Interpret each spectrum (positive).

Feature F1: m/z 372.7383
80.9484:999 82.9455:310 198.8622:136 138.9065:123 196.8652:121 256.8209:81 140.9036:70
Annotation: Likely inorganic or metal-containing ion. (p = 0.80). Elutes at 0.7 min.

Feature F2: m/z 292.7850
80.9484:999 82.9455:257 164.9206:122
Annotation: Likely inorganic or metal-containing ion. (p = 0.80). Elutes at 0.7 min.

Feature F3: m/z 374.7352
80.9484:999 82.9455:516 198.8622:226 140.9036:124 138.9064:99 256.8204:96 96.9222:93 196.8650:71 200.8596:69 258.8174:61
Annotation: Likely inorganic or metal-containing ion. (p = 0.80). Elutes at 0.8 min.

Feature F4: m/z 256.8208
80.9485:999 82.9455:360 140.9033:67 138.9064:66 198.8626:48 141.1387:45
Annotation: Likely inorganic or metal-containing ion. (p = 0.80). Elutes at 0.8 min.

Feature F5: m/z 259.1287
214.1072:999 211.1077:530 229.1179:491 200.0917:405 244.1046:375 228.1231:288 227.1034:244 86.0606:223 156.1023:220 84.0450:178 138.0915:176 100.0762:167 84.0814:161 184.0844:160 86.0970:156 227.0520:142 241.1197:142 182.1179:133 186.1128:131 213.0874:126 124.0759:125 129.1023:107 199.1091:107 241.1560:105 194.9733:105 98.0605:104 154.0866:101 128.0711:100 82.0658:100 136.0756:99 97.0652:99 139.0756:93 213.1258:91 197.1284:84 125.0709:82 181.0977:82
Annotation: Ion C11H19N2O5+, likely [M+H]+ of C11H18N2O5; structure open. (p = 0.76). Elutes at 0.8 min.
Assigned peaks: 82.0658 = C5H8N+; 84.0450 = C4H6NO+; 84.0814 = C5H10N+; 86.0606 = C4H8NO+; 86.0970 = C5H12N+; 97.0652 = C6H9O+; 98.0605 = C5H8NO+; 100.0762 = C5H10NO+; 124.0759 = C7H10NO+; 125.0709 = C6H9N2O+; 128.0711 = C6H10NO2+; 129.1023 = C6H13N2O+; 136.0756 = C8H10NO+; 138.0915 = C8H12NO+; 139.0756 = C8H11O2+; 154.0866 = C8H12NO2+; 156.1023 = C8H14NO2+; 181.0977 = C9H13N2O2+ (C2H6O3 lost); 182.1179 = C10H16NO2+ (CH3NO3 lost); 184.0844 = C8H12N2O3+•; 186.1128 = C9H16NO3+ (C2H3NO2 lost); 197.1284 = C10H17N2O2+ (CH2O3 lost); 199.1091 = C9H15N2O3+ (C2H4O2 lost); 200.0917 = C9H14NO4+ (C2H5NO lost); 211.1077 = C10H15N2O3+ (CH4O2 lost); 213.0874 = C9H13N2O4+ (C2H6O lost); 214.1072 = C10H16NO4+ (CH3NO lost); 227.1034 = C10H15N2O4+ (CH4O lost); 229.1179 = C10H17N2O4+ (CH2O lost); 241.1197 = C11H17N2O4+ (H2O lost)

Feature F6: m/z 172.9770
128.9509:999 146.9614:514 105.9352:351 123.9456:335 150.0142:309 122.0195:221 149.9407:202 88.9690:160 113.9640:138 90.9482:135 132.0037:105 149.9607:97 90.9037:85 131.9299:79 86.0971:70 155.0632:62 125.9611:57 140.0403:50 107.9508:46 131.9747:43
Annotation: Likely inorganic or metal-containing ion. (p = 0.80). Elutes at 0.9 min.

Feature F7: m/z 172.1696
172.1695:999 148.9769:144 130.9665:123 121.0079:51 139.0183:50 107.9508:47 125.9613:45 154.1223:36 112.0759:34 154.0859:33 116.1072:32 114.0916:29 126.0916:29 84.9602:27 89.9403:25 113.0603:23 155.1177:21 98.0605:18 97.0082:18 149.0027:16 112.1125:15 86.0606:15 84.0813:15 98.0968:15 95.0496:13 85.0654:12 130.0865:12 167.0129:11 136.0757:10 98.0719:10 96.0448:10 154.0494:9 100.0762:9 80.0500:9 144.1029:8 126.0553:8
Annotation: Best ion formula, uncertain: C10H22NO+. Elutes at 0.9 min.

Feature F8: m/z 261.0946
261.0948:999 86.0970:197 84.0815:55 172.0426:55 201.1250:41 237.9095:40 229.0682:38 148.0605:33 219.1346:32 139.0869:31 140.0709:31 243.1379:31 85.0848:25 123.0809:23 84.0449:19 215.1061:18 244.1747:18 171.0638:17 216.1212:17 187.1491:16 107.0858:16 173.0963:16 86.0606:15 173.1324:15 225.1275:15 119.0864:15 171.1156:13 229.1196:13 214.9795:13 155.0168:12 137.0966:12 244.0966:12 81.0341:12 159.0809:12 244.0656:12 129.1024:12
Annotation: Losses from the precursor: CH4O to 229.0682. By mass alone: 173.1324 C13H17+, 140.0709 C7H10NO2+, 139.0869 C7H11N2O+, 137.0966 C9H13O+, 129.1024 C6H13N2O+, 107.0858 C8H11+, 86.0970 C5H12N+, 86.0606 C4H8NO+, 84.0449 C4H6NO+, 81.0341 C5H5O+. Commonly read as 86.0970 (leucine or isoleucine immonium), though other structures fit. Elutes at 0.9 min.

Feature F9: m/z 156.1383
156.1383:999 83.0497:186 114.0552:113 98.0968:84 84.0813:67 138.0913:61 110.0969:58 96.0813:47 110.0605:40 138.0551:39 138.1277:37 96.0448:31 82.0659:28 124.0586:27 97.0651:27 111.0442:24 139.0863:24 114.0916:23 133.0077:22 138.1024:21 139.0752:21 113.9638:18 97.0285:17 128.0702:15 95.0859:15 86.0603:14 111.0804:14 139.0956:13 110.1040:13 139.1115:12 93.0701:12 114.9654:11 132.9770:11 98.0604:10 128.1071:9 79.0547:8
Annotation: Ion C9H18NO+, likely [M+H]+ of C9H17NO; structure open. (p = 0.82). Elutes at 0.9 min.
Assigned peaks: 79.0547 = C6H7+ (C3H11NO lost); 82.0659 = C5H8N+ (C4H10O lost); 83.0497 = C5H7O+ (C4H11N lost); 84.0813 = C5H10N+ (C4H8O lost); 86.0603 = C4H8NO+ (C5H10 lost); 93.0701 = C7H9+ (C2H9NO lost); 95.0859 = C7H11+ (C2H7NO lost); 96.0813 = C6H10N+ (C3H8O lost); 97.0651 = C6H9O+ (C3H9N lost); 98.0604 = C5H8NO+ (C4H10 lost); 98.0968 = C6H12N+ (C3H6O lost); 110.0969 = C7H12N+ (C2H6O lost); 111.0804 = C7H11O+ (C2H7N lost); 114.0916 = C6H12NO+ (C3H6 lost); 128.1071 = C7H14NO+ (C2H4 lost); 138.1277 = C9H16N+ (H2O lost); 139.1115 = C9H15O+ (NH3 lost); 156.1383 = C9H18NO+ (precursor)

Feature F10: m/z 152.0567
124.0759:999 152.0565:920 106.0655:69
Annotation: Composition C5H6N5O+; not identified further. Elutes at 0.9 min.

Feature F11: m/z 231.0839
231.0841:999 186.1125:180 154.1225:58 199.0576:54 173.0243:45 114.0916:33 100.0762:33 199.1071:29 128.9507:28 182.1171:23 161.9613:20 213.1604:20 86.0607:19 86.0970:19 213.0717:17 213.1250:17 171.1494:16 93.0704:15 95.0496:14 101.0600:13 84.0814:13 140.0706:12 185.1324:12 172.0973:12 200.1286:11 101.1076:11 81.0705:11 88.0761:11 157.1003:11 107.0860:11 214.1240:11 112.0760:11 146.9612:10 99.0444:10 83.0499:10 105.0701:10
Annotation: Losses from the precursor: CH4O to 199.0576. By mass alone: 140.0706 C7H10NO2+, 112.0760 C6H10NO+, 107.0860 C8H11+, 105.0701 C8H9+, 101.0600 C5H9O2+, 100.0762 C5H10NO+, 95.0496 C6H7O+, 93.0704 C7H9+, 88.0761 C4H10NO+, 84.0814 C5H10N+, 81.0705 C6H9+. Elutes at 0.9 min.

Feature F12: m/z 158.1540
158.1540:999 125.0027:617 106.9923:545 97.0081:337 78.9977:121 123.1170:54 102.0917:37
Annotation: Best ion formula, uncertain: C9H20NO+. A better scan would help confirm this. Some main peaks are unassigned, so the spectrum may be mixed. Elutes at 0.9 min.

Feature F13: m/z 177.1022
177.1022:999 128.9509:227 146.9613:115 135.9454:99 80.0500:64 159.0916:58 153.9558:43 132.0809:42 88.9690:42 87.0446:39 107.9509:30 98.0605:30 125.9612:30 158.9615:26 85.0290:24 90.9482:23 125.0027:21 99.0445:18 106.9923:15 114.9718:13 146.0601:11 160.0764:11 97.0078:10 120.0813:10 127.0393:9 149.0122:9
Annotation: Best ion formula, uncertain: C10H13N2O+. Elutes at 0.9 min.

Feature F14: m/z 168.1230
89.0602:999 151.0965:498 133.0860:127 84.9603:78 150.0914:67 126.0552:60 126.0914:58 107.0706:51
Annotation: Likely Triethylene glycol, OCCOCCOCCO (C6H14O4, [M+NH4]+). Class: Organooxygen compounds. (p = 0.80). Elutes at 1.0 min.
Ranked candidates for C6H14O4 [M+NH4]+: Triethylene glycol, OCCOCCOCCO 80%; something else 20%
Assigned peaks: 89.0602 = C4H9O2+ (C2H9NO2 lost); 107.0706 = C4H11O3+ (C2H7NO lost); 133.0860 = C6H13O3+ (H2O + NH3 lost); 151.0965 = C6H15O4+ (NH3 lost)

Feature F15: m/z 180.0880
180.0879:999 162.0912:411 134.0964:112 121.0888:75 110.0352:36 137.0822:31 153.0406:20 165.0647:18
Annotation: Best ion formula, uncertain: C7H10N5O+. A better scan would help confirm this. Elutes at 1.0 min.

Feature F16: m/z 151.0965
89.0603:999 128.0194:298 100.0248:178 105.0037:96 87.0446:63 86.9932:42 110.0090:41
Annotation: Likely Triethylene glycol, OCCOCCOCCO (C6H14O4, [M+H]+). Class: Organooxygen compounds. (p = 0.80). Elutes at 1.0 min.
Ranked candidates for C6H14O4 [M+H]+: Triethylene glycol, OCCOCCOCCO 80%; something else 20%
Assigned peaks: 87.0446 = C4H7O2+ (C2H8O2 lost); 89.0603 = C4H9O2+ (C2H6O2 lost)

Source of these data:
Source given for the study: environmental samples
MS platform: Q Exactive
Study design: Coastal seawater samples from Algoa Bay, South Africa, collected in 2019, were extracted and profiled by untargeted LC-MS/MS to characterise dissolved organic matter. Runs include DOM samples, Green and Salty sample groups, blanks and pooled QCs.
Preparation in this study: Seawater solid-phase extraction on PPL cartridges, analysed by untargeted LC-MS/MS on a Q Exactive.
Material: coastal sea water DOM
Extract: PPL solid-phase extraction
Study: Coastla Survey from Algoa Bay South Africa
